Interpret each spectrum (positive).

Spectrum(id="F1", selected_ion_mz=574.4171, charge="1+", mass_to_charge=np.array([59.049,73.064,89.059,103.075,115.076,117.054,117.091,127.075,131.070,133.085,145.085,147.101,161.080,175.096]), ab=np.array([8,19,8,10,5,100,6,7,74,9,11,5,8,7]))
Ion C27H60NO11+, likely [M+NH4]+ of C27H56O11; structure open. (p = 0.83). It comes off at 6.6 min.
Fragment ions: 59.049 = C3H7O+; 73.064 = C4H9O+; 89.059 = C4H9O2+; 103.075 = C5H11O2+; 115.076 = C6H11O2+; 117.054 = C5H9O3+; 117.091 = C6H13O2+; 127.075 = C7H11O2+; 131.070 = C6H11O3+; 133.085 = C6H13O3+; 145.085 = C7H13O3+; 147.101 = C7H15O3+; 161.080 = C7H13O4+; 175.096 = C8H15O4+

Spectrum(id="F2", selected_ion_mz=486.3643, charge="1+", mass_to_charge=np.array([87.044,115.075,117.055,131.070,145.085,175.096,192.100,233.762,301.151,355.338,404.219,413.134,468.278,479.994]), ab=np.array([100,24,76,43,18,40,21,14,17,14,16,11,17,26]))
Ion formula C23H52NO9+; adduct and structure open. A better scan would help confirm this. (p = 0.97). It comes off at 6.6 min.
Fragment ions: 87.044 = C4H7O2+; 115.075 = C6H11O2+; 117.055 = C5H9O3+; 131.070 = C6H11O3+; 145.085 = C7H13O3+; 175.096 = C8H15O4+; 192.100 = C11H14NO2+

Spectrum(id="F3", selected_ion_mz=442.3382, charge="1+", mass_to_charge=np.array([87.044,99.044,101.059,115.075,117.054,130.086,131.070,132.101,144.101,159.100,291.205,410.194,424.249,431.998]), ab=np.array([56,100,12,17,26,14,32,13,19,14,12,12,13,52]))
[M+NH4]+ of C21H44O8, probably PPG (7), CC(O)COC(C)COC(C)COC(C)COC(C)COC(C)COC(C)CO. Likely class: Organooxygen compounds. A better scan would help confirm this. (p = 0.77). It comes off at 6.6 min.
Possible structures for C21H44O8 [M+NH4]+ (probability): PPG (7), CC(O)COC(C)COC(C)COC(C)COC(C)COC(C)COC(C)CO, p=77%; none of these, p=23%
Fragment ions: 87.044 = C4H7O2+; 99.044 = C5H7O2+; 101.059 = C5H9O2+; 115.075 = C6H11O2+; 117.054 = C5H9O3+; 131.070 = C6H11O3+; 159.100 = C8H15O3+

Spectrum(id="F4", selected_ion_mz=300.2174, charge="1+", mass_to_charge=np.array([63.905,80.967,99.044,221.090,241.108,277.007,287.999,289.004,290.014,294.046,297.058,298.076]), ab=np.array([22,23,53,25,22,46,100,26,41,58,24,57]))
Ion formula C16H30NO4+; adduct and structure open. A better scan would help confirm this. It comes off at 6.6 min.

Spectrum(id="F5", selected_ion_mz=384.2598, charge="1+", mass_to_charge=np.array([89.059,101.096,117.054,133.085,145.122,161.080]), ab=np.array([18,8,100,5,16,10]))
[M+NH4]+ of C17H34O8, probably CCCCOCCOCCOCCOCCOCCOCC(=O)OC. (p = 0.74). It comes off at 6.6 min.
Possible structures for C17H34O8 [M+NH4]+ (probability): CCCCOCCOCCOCCOCCOCCOCC(=O)OC, p=74%; none of these, p=26%
Fragment ions: 89.059 = C4H9O2+; 101.096 = C6H13O+ (piece *CCOCCCC); 117.054 = C5H9O3+ (piece *CCOCC(=O)OC); 133.085 = C6H13O3+; 145.122 = C8H17O2+ (piece *CCOCCOCCCC); 161.080 = C7H13O4+ (piece *CCOCCOCC(=O)OC)

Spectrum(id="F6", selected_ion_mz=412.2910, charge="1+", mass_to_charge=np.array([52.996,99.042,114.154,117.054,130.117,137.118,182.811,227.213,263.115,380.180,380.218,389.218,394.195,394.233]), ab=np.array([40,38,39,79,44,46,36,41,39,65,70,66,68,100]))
Ion formula C19H42NO8+; adduct and structure open. A better scan would help confirm this. It comes off at 6.6 min.

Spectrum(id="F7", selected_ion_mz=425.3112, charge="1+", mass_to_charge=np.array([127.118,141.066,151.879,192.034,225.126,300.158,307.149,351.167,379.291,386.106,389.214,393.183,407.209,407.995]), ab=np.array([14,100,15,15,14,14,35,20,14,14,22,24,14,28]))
Ion formula C21H45O8+; adduct and structure open. A better scan would help confirm this. It comes off at 6.7 min.

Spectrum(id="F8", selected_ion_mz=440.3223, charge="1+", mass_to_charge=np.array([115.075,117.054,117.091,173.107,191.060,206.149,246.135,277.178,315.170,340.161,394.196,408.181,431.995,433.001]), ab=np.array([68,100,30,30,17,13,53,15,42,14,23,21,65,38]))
Ion formula C21H46NO8+; adduct and structure open. A better scan would help confirm this. It comes off at 6.7 min.

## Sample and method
Source given for the study: environmental samples
Instrument: LTQ Orbitrap Elite
Study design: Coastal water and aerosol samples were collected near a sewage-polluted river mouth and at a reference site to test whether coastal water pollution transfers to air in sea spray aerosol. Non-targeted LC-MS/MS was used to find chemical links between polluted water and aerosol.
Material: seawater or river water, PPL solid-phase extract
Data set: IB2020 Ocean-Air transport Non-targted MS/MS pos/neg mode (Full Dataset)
